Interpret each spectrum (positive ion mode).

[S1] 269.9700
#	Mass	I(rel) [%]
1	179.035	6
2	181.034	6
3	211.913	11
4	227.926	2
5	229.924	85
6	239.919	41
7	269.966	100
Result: Likely inorganic or metal-containing ion. tR 647 s.

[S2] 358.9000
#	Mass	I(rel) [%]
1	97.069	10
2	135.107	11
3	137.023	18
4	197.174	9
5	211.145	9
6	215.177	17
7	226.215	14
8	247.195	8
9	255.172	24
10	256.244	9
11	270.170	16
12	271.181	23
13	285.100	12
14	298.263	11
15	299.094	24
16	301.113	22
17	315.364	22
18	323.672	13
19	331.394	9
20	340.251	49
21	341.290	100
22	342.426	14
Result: Likely inorganic or metal-containing ion. A better scan would help confirm this. tR 658 s.

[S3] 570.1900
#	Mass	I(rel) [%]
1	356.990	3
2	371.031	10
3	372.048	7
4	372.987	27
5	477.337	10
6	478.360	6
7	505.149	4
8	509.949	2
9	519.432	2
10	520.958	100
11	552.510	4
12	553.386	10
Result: Best ion formula, uncertain: C28H32N3O8S+. Some main peaks are unassigned, so the spectrum may be mixed. tR 663 s.

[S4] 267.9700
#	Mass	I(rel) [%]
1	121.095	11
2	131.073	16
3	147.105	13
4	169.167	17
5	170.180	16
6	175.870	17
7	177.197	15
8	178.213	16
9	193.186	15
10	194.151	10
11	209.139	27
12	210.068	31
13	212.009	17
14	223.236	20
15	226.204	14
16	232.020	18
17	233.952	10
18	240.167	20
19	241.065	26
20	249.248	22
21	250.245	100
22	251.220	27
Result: Likely inorganic or metal-containing ion. A better scan would help confirm this. tR 764 s.

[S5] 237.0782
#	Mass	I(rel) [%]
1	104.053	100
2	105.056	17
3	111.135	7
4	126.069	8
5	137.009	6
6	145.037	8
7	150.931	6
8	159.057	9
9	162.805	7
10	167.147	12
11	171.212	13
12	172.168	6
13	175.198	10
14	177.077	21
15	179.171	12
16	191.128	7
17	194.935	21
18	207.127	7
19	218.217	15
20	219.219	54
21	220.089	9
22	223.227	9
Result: Best ion formula, uncertain: C12H14ClN2O+. A better scan would help confirm this. Some main peaks are unassigned, so the spectrum may be mixed. tR 852 s.

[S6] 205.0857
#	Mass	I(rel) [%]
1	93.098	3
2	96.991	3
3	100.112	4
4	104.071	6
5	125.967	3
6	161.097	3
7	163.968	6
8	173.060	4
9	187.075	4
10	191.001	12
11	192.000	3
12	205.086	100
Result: Best ion formula, uncertain: C12H13O3+. tR 859 s.

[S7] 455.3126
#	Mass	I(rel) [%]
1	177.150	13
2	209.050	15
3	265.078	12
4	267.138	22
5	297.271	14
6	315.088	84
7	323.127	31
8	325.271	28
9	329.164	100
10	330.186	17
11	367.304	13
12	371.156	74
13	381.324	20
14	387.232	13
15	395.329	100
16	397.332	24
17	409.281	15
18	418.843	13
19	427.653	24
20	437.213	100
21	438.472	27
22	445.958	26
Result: Best ion formula, uncertain: C27H44NaO4+. Another ion of the same compound would help confirm this. tR 868 s.

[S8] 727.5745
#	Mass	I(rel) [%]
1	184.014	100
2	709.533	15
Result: Best ion formula, uncertain: C41H80N2O6P+. A better scan would help confirm this. tR 1016 s.

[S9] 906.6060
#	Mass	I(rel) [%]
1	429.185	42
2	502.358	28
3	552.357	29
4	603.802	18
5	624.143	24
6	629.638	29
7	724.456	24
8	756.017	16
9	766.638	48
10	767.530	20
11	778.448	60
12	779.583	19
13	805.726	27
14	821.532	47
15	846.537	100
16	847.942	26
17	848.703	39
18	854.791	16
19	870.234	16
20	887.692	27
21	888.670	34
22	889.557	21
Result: Best ion formula, uncertain: C47H89NO13P+. Another ion of the same compound would help confirm this. tR 1073 s.

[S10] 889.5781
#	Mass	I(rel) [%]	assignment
1	129.851	5
2	130.150	4
3	146.982	43
4	166.097	5
5	205.007	5
6	234.295	5
7	289.253	12	C20H33O+
8	309.705	5
9	319.710	6
10	345.280	12
11	599.505	25	C39H67O4+
12	621.486	100	C34H70O7P+
13	629.547	10
14	672.435	5
15	694.098	5
16	745.480	45
17	804.550	37	C43H81O11P+•
Result: Likely the lipid PI 38:3 (C47H85O13P, [M+H]+). A better scan would help confirm this. tR 1075 s.

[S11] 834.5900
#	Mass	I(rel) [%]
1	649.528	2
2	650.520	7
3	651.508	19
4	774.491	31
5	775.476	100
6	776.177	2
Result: Best ion formula, uncertain: C46H84NNaO8P+. The selected precursor is its M+2 isotope peak. tR 1241 s.

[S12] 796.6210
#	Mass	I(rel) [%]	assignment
1	183.995	100
2	184.830	2
3	482.344	2
4	613.439	8
5	654.527	3
6	655.503	7	C38H72O6P+ (loss of C8H15NO)
7	737.465	30
Result: Best ion formula, uncertain: C46H87NO7P+. A better scan would help confirm this. tR 1270 s.

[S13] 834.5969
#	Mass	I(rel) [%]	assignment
1	146.982	51	C2H5NaO4P+
2	184.073	9
3	341.305	9	C21H41O3+
4	469.269	2
5	491.254	5	C25H41NaO6P+
6	629.551	21	C41H73O4+
7	651.532	100
8	775.525	17	C43H77NaO8P+ (loss of C3H9N)
9	834.602	4	C46H86NNaO8P+ (precursor)
Result: Best ion formula, uncertain: C46H86NNaO8P+. tR 1307 s.

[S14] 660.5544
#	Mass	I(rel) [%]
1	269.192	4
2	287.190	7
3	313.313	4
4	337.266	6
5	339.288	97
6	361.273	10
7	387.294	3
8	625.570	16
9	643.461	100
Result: Ion formula C41H74NO5+; adduct and structure open. A better scan would help confirm this. Some main peaks are unassigned, so the spectrum may be mixed. tR 1327 s.

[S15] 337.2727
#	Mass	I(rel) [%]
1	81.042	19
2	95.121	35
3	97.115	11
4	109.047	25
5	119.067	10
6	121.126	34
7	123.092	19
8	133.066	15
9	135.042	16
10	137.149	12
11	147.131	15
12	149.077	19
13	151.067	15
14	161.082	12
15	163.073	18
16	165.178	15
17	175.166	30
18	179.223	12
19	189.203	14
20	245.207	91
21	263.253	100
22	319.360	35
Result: Ion formula C21H37O3+; adduct and structure open. A better scan would help confirm this. Some main peaks are unassigned, so the spectrum may be mixed. tR 1345 s.

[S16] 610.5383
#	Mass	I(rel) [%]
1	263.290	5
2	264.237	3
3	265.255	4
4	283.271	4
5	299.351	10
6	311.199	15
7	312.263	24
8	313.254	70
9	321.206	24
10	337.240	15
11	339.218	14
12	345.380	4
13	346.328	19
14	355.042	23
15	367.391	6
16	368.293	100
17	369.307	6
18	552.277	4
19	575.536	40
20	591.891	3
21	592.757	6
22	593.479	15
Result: Best ion formula, uncertain: C37H72NO5+. A better scan would help confirm this. tR 1359 s.

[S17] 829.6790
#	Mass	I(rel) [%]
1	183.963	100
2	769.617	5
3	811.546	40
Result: Best ion formula, uncertain: C47H94N2O7P+. A better scan would help confirm this. tR 1366 s.

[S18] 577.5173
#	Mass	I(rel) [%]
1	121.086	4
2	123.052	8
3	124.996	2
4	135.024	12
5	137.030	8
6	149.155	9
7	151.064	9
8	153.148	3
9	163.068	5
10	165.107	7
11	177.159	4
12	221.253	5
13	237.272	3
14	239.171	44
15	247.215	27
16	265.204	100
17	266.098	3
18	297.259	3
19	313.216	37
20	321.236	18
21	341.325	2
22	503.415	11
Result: Ion formula C37H69O4+; adduct and structure open. A better scan would help confirm this. Some main peaks are unassigned, so the spectrum may be mixed. tR 1392 s.

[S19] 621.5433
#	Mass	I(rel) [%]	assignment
1	95.085	29	C7H11+
2	97.101	22	C7H13+
3	107.085	8	C8H11+
4	109.101	28	C8H13+
5	111.117	14	C8H15+
6	121.101	29	C9H13+
7	123.117	14	C9H15+
8	125.096	7	C8H13O+
9	135.117	33	C10H15+
10	137.132	8	C10H17+
11	139.112	9	C9H15O+
12	149.133	21	C11H17+
13	153.128	9	C10H17O+
14	163.148	13	C12H19+
15	177.164	8	C13H21+
16	247.242	32	C18H31+
17	265.253	62	C18H33O+
18	339.289	100	C21H39O3+
19	511.488	8	C36H63O+ (loss of C3H10O4)
20	529.498	27	C36H65O2+ (loss of C3H8O3)
21	603.534	14	C39H71O4+ (loss of H2O)
22	621.545	53	C39H73O5+ (precursor)
Result: Best ion formula, uncertain: C39H73O5+. tR 1400 s.

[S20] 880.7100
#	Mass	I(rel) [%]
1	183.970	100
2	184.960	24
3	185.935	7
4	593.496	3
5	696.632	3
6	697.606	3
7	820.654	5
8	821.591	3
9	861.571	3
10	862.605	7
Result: Best ion formula, uncertain: C52H99NO7P+. A better scan would help confirm this. Some main peaks are unassigned, so the spectrum may be mixed. tR 1433 s.

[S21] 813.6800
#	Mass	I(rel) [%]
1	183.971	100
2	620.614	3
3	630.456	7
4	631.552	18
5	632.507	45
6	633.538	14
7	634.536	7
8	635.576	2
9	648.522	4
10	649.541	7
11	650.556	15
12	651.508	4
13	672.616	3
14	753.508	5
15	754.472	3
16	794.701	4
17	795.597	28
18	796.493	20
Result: Best ion formula, uncertain: C47H94N2O6P+. A better scan would help confirm this. Some main peaks are unassigned, so the spectrum may be mixed. tR 1446 s.

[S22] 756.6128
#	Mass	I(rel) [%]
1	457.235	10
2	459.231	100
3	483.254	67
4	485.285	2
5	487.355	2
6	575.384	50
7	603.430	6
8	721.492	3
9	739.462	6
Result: Ion formula C47H82NO6+; adduct and structure open. A better scan would help confirm this. Some main peaks are unassigned, so the spectrum may be mixed. tR 1469 s.

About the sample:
Organism or sample type: Homo sapiens
Mass spectrometer: LTQ Velos ETD
Preparation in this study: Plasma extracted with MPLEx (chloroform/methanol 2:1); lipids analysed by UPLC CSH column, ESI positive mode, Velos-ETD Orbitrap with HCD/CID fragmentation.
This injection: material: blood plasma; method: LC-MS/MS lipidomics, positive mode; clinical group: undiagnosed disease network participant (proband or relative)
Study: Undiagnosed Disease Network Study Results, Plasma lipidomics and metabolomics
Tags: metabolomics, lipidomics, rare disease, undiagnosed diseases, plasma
